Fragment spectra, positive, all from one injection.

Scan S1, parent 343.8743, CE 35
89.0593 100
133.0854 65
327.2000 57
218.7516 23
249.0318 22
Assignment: No annotation. The spectrum may be mixed. tR 12.0 min.

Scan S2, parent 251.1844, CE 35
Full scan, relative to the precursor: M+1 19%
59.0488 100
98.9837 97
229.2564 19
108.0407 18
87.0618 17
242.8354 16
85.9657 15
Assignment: Ion formula C12H27O5+; adduct and structure open. A better scan would help confirm this. Some main peaks are unassigned, so the spectrum may be mixed. tR 12.0 min.

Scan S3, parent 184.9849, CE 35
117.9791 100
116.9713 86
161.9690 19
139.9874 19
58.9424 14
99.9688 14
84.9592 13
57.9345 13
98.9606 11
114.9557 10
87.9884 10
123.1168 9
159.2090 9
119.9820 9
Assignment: Reads as inorganic or metal-containing ion. Estimated probability 0.80. tR 12.0 min.

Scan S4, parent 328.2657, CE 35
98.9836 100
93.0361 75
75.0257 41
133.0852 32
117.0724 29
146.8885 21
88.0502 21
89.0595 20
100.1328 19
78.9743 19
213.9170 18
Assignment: Not annotated. The spectrum may be mixed. tR 12.0 min.

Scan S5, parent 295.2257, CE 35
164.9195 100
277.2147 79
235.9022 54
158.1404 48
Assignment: Tentative composition C18H31O3+. Some main peaks are unassigned, so the spectrum may be mixed. The spectrum may be mixed. tR 12.0 min.

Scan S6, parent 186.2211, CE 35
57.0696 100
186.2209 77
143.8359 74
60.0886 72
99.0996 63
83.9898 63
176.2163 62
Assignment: Tentative composition C12H28N+. Some main peaks are unassigned, so the spectrum may be mixed. tR 12.0 min.

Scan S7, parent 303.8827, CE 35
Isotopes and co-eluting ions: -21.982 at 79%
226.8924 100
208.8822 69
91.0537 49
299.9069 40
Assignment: Reads as inorganic or metal-containing ion. Estimated probability 0.65. tR 12.0 min.

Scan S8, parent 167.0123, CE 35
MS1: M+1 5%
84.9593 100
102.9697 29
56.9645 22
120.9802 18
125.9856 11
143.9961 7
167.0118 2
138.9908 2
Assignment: Reads as inorganic or metal-containing ion. Estimated probability 0.80. tR 12.0 min.

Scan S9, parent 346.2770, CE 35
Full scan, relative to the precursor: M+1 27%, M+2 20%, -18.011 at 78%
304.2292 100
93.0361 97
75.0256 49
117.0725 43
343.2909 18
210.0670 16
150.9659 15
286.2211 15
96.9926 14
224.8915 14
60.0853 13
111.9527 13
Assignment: Precursor loses C3H6 to 304.2292. Formula candidates: C19H40NO2S+, score 0.08. tR 12.0 min.

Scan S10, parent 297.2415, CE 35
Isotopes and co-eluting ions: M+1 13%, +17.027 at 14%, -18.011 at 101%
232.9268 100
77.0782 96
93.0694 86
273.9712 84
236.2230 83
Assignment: Tentative composition C18H33O3+. Some main peaks are unassigned, so the spectrum may be mixed. tR 12.0 min.

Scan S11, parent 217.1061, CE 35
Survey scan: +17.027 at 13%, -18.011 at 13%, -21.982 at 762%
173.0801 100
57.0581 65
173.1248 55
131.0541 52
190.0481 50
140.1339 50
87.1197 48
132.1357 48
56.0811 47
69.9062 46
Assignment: Tentative composition C10H17O5+. A better scan would help confirm this. Some main peaks are unassigned, so the spectrum may be mixed. tR 12.0 min.

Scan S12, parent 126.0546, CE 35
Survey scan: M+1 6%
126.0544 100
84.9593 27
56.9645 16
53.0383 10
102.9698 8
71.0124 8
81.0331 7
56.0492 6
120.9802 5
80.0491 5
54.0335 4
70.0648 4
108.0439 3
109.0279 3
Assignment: C6H8NO2+; most likely C6H7NO2 as [M+H]+. No structure assigned. tR 12.0 min.

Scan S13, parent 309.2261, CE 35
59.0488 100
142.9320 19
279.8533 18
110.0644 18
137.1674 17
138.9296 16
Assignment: [M+H]+ of C15H32O6; best candidate, uncertain: PPG (5), CC(O)COC(C)COC(C)COC(C)COC(C)CO. Estimated probability 0.57. tR 12.0 min.
Structure candidates for C15H32O6 [M+H]+, most likely first: PPG (5), CC(O)COC(C)COC(C)COC(C)COC(C)CO (57%); 1,2,3-Tris((1-ethoxy)ethoxy)propane, CCOC(C)OCC(COC(C)OCC)OC(C)OCC (3%); something else (40%)
Fragment ions: 59.0488 = C3H7O+

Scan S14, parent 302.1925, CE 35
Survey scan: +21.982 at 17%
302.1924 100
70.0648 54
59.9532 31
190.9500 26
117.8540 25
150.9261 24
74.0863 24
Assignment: Ion formula C11H24N7O3+; adduct and structure open. A better scan would help confirm this. tR 12.0 min.

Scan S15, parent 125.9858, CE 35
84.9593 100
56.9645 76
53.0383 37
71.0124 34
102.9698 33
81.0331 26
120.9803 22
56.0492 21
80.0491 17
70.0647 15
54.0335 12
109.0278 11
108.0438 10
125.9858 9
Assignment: No confident match or formula. The spectrum may be mixed. tR 12.0 min.

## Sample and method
Sample origin: Homo sapiens
Mass spectrometer: Obitrap ID-X Tribrid
Study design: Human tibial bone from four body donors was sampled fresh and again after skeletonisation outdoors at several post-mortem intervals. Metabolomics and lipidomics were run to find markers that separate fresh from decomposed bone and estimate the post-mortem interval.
This injection: method: HILIC, positive ESI, metabolomics; time: 834 days post-mortem; clinical group: deceased body donor; decomposition stage: Skeletonised; material: tibial bone
Study: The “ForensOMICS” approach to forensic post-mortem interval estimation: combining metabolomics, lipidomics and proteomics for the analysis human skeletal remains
